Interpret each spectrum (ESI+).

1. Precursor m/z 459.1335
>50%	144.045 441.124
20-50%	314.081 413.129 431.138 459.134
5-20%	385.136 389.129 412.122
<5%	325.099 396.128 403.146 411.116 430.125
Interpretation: Mass differences fit H2O to 441.124, CO to 431.138, CH2O2 to 413.129. Formula candidates: C29H19N2O4+ 0.54; C21H23N4O6S+ 0.24. The first would be C29H18N2O4 as [M+H]+. Under C29H19N2O4+: fragment formulas: 441.124 C29H17N2O3+, 431.138 C28H19N2O3+, 413.129 C28H17N2O2+, 411.116 C28H15N2O2+, 403.146 C27H19N2O2+, 389.129 C26H17N2O2+, 385.136 C27H17N2O+, 325.099 C21H13N2O2+, 314.081 C20H12NO3+, 144.045 C9H6NO+. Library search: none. It comes off at 256 s.

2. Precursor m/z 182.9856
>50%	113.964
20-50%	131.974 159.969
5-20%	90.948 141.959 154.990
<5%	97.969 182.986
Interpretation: Likely inorganic or metal-containing ion. It comes off at 261 s.

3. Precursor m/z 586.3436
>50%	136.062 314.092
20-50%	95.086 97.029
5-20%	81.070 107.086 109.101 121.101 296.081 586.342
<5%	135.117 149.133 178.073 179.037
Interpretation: Low-mass fragments fit 121.101 C9H13+, 109.101 C8H13+, 107.086 C8H11+, 95.086 C7H11+, 81.070 C6H9+. No confident formula. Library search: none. It comes off at 261 s.

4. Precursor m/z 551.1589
>50%	144.045 [C9H6NO+] 523.165 [C26H27N4O6S+ loss of CO]
20-50%	121.029 [C7H5O2+] 274.086 389.130 417.122 505.158 [C26H25N4O5S+ loss of CH2O2] 533.151 [C27H25N4O6S+ loss of H2O] 551.157 [C27H27N4O7S+ (precursor)]
5-20%	314.083 378.115 401.130 429.125 507.173 [C26H27N4O5S+ loss of CO2]
Interpretation: Best ion formula, uncertain: C27H27N4O7S+. It comes off at 261 s.

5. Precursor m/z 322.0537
>50%	322.054 [C18H12NO3S+ (precursor)]
5-20%	273.079 [C18H11NO2+•] 274.087 [C18H12NO2+ loss of OS] 276.048 [C17H10NOS+ loss of CH2O2] 304.043 [C18H10NO2S+ loss of H2O]
<5%	217.089 233.084 [C16H11NO+•] 234.092 [C16H12NO+ loss of C2O2S] 245.084 [C17H11NO+•] 246.091 [C17H12NO+ loss of CO2S] 261.079 [C17H11NO2+•] 277.055 [C17H11NOS+•] 278.064 [C17H12NOS+ loss of CO2] 294.059 [C17H12NO2S+ loss of CO]
Interpretation: C18H12NO3S+; most likely C18H11NO3S as [M+H]+. No structure assigned. It comes off at 262 s.

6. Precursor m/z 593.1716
>50%	533.150 [C35H21N2O4+ loss of C2H4O2]
20-50%	137.060 [C8H9O2+] 387.113 [C26H15N2O2+] 415.108 [C27H15N2O3+] 429.124 [C28H17N2O3+] 431.140 [C28H19N2O3+] 505.157 [C34H21N2O3+ loss of C3H4O3] 506.163 534.159 [C35H22N2O4+•] 561.144 [C36H21N2O5+ loss of CH4O] 593.171 [C37H25N2O6+ (precursor)]
5-20%	411.114 [C28H15N2O2+] 427.111 439.107 [C29H15N2O3+]
Interpretation: Best ion formula, uncertain: C37H25N2O6+. It comes off at 264 s.

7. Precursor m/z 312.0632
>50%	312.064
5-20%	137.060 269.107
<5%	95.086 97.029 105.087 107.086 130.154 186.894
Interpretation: Low-mass fragments fit 107.086 C8H11+, 95.086 C7H11+. No confident formula. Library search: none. It comes off at 264 s.

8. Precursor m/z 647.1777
>50%	328.036
20-50%	312.064 343.061 [C21H11O5+] 647.172 [C38H28N2NaO7+ (precursor)]
5-20%	439.108 511.126 615.154 [C37H24N2NaO6+ loss of CH4O]
<5%	91.904 107.050 137.060 159.042 238.127 454.129 600.133
Interpretation: C38H28N2NaO7+; most likely C38H28N2O7 as [M+Na]+. No structure assigned. This ion alone may not settle the call. It comes off at 267 s.

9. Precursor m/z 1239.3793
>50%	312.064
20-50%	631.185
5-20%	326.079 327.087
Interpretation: C76H56N4NaO12+; most likely C38H28N2O6 as [2M+Na]+. No structure assigned. This ion alone may not settle the call. It comes off at 269 s.

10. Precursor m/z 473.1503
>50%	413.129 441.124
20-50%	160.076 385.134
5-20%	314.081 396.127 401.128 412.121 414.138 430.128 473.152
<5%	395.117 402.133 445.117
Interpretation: Mass differences fit CH4O to 441.124, C2H4O2 to 413.129. No confident formula. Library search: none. It comes off at 269 s.

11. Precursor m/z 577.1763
>50%	534.158 [C35H22N2O4+•] 549.181 [C36H25N2O4+ loss of CO] 577.177 [C37H25N2O5+ (precursor)]
20-50%	490.168 518.163 [C35H22N2O3+•] 545.150 [C36H21N2O4+ loss of CH4O]
5-20%	489.161 [C34H21N2O2+ loss of C3H4O3] 506.164 [C34H22N2O3+•] 517.156 [C35H21N2O3+ loss of C2H4O2] 521.188 [C35H25N2O3+ loss of C2O2] 546.158 [C36H22N2O4+•]
<5%	488.153 505.155 [C34H21N2O3+ loss of C3H4O2] 533.148 [C35H21N2O4+ loss of C2H4O]
Interpretation: Best ion formula, uncertain: C37H25N2O5+. It comes off at 270 s.

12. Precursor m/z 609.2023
>50%	137.060 [C8H9O2+] 441.124 [C29H17N2O3+] 473.150 [C30H21N2O4+]
20-50%	413.129 [C28H17N2O2+] 549.181 [C36H25N2O4+ loss of C2H4O2]
5-20%	160.076 [C10H10NO+] 385.134 [C27H17N2O+] 414.136 490.168 506.163 518.162 [C32H24NO6+ loss of C6H5N] 521.187 [C35H25N2O3+ loss of C3H4O3] 534.159 545.150 [C36H21N2O4+ loss of C2H8O2]
Interpretation: Tentatively COC(c1ccc(O)cc1)C1(OC)C(=O)C(=C2C(=O)C(=Cc3ccc(O)cc3)c3[nH]c4ccccc4c32)c2c1[nH]c1ccccc21 or a related isomer (C38H28N2O6, [M+H]+). It comes off at 271 s.
Ranked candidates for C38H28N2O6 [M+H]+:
  41% COC(c1ccc(O)cc1)C1(OC)C(=O)C(=C2C(=O)C(=Cc3ccc(O)cc3)c3[nH]c4ccccc4c32)c2c1[nH]c1ccccc21
  59% something else

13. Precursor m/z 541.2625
>50%	541.262 [C25H42NaO11+ (precursor)]
20-50%	223.094 [C10H16NaO4+] 323.147 [C15H24NaO6+] 341.158
5-20%	241.105 [C10H18NaO5+] 423.200 441.210
<5%	91.904 123.042 141.052 [C5H10NaO3+] 241.129 275.173
Interpretation: C25H42NaO11+; most likely C25H42O11 as [M+Na]+. No structure assigned. It comes off at 271 s.

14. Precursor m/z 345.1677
>50%	345.168 [C18H26NaO5+ (precursor)]
5-20%	95.086 [C7H11+] 136.049 302.074 311.078
<5%	93.070 [C7H9+] 107.047 [C5H8NaO+] 107.086 [C8H11+] 109.102 [C8H13+] 119.086 [C9H11+] 121.101 [C9H13+] 147.117 [C11H15+] 191.104 [C10H16NaO2+] 311.880
Interpretation: Best ion formula, uncertain: C18H26NaO5+. It comes off at 272 s.

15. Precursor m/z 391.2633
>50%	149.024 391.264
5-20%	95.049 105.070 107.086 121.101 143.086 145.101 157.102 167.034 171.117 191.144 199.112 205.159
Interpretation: Low-mass fragments fit 171.117 C13H15+, 157.102 C12H13+, 145.101 C11H13+, 143.086 C11H11+, 121.101 C9H13+, 107.086 C8H11+, 105.070 C8H9+. Formula candidates: C19H39N2O4S+ 0.35. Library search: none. It comes off at 272 s.

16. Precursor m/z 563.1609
>50%	535.166 [C35H23N2O4+ loss of CO] 563.161 [C36H23N2O5+ (precursor)]
20-50%	507.171 [C34H23N2O3+ loss of C2O2]
5-20%	121.029 [C7H5O2+] 234.092 [C16H12NO+] 385.134 [C27H17N2O+] 389.130 [C26H17N2O2+] 413.129 [C28H17N2O2+] 417.124 [C27H17N2O3+] 479.176 [C33H23N2O2+ loss of C3O3] 491.176 [C34H23N2O2+ loss of C2O3] 517.155 [C35H21N2O3+ loss of CH2O2] 519.171 [C35H23N2O3+ loss of CO2] 545.150 [C36H21N2O4+ loss of H2O]
Interpretation: Best ion formula, uncertain: C36H23N2O5+. It comes off at 273 s.

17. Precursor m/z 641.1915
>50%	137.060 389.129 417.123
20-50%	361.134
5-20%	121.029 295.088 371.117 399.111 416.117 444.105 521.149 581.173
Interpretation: Formula candidates: C25H37O19+ 0.34. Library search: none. It comes off at 273 s.

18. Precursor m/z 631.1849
>50%	312.064 [C18H11NNaO3+]
20-50%	479.101
5-20%	327.087 [C18H15O6+] 494.125 631.187 [C38H28N2NaO6+ (precursor)]
<5%	326.079 599.159
Interpretation: C38H28N2NaO6+; most likely C38H28N2O6 as [M+Na]+. No structure assigned. This ion alone may not settle the call. It comes off at 274 s.

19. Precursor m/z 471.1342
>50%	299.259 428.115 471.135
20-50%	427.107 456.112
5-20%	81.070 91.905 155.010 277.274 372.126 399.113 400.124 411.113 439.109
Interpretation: Mass differences fit CH4O to 439.109, C2H4O2 to 411.113. Low-mass fragments fit 81.070 C6H9+. No confident formula. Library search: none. It comes off at 274 s.

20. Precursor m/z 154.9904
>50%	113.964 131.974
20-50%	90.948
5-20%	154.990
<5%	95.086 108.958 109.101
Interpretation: Likely inorganic or metal-containing ion. It comes off at 275 s.

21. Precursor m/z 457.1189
>50%	429.124 [C28H17N2O3+ loss of CO] 457.119 [C29H17N2O4+ (precursor)]
20-50%	373.134 [C26H17N2O+ loss of C3O3] 401.129 [C27H17N2O2+ loss of C2O2]
5-20%	144.045 [C9H6NO+] 314.082 [C20H12NO3+] 372.126 [C26H16N2O+•] 383.119 [C27H15N2O+ loss of C2H2O3] 411.113 [C28H15N2O2+ loss of CH2O2] 412.121
<5%	355.123 356.133 384.128 428.115
Interpretation: C29H17N2O4+; most likely C29H16N2O4 as [M+H]+. No structure assigned. It comes off at 278 s.

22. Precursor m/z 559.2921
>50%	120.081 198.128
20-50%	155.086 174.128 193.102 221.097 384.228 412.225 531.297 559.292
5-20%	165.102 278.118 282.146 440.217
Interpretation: Mass differences fit CO to 531.297. Low-mass fragments fit 174.128 C12H16N+, 155.086 C12H11+, 120.081 C8H10N+. No confident formula. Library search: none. It comes off at 278 s.

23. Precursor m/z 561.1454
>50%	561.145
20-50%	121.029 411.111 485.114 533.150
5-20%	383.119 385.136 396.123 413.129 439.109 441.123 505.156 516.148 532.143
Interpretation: Mass differences fit CO to 533.150. Formula candidates: C23H29O16+ 0.47. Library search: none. It comes off at 283 s.

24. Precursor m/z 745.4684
>50%	75.044 [C3H7O2+]
20-50%	85.029 [C4H5O2+] 221.154 [C14H21O2+] 745.466 [C46H65O8+ (precursor)]
5-20%	111.045 [C6H7O2+] 119.086 [C9H11+] 121.101 [C9H13+] 129.055 [C6H9O3+] 145.101 [C11H13+] 157.102 [C12H13+] 159.117 [C12H15+] 165.091 [C10H13O2+] 197.131 653.398
Interpretation: Best ion formula, uncertain: C46H65O8+. It comes off at 284 s.

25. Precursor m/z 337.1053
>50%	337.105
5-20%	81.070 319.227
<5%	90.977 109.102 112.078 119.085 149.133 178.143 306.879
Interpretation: Best ion formula, uncertain: C18H18NaO5+. This scan alone may not settle the call. It comes off at 284 s.

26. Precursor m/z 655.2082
>50%	137.060 [C8H9O2+] 431.140 [C28H19N2O3+]
20-50%	388.121 [C26H16N2O2+•] 416.116 417.124 [C27H17N2O3+] 432.148 519.156
5-20%	274.087 [C18H12NO2+] 372.126 [C26H16N2O+•] 389.130 399.113 [C27H15N2O2+] 403.145 [C27H19N2O2+] 419.139 [C27H19N2O3+] 459.135 [C29H19N2O4+]
Interpretation: Best ion formula, uncertain: C39H31N2O8+. It comes off at 285 s.

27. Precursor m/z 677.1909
>50%	453.122
20-50%	115.087 [C5H11N2O+] 219.063 [C10H12NaO4+] 541.137
5-20%	439.105 [C27H16N2NaO3+] 525.107 526.118 540.129 677.189 [C39H30N2NaO8+ (precursor)]
<5%	137.060 [C8H9O2+] 159.042 377.316 494.148 536.480
Interpretation: Best ion formula, uncertain: C39H30N2NaO8+. This ion alone may not settle the call. It comes off at 285 s.

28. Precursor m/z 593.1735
>50%	137.060 [C8H9O2+] 517.155 [C35H21N2O3+ loss of C2H4O3] 533.150 [C35H21N2O4+ loss of C2H4O2] 561.145 [C36H21N2O5+ loss of CH4O]
20-50%	272.071 [C18H10NO2+] 387.113 [C26H15N2O2+] 505.156 [C34H21N2O3+ loss of C3H4O3] 516.147 544.142 [C36H20N2O4+•] 560.138 [C36H20N2O5+•]
5-20%	244.076 [C17H10NO+] 489.160 [C34H21N2O2+] 532.144 [C35H20N2O4+•] 593.175 [C37H25N2O6+ (precursor)]
Interpretation: Best ion formula, uncertain: C37H25N2O6+. It comes off at 286 s.

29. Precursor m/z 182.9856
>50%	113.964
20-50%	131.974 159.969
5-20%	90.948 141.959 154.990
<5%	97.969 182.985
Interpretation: Likely inorganic or metal-containing ion. It comes off at 288 s.

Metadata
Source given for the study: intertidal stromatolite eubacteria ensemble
MS platform: Q Exactive
Preparation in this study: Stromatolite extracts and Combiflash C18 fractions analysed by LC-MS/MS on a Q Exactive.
This injection: setting: intertidal pool; flag: 3; material: stromatolite
Project: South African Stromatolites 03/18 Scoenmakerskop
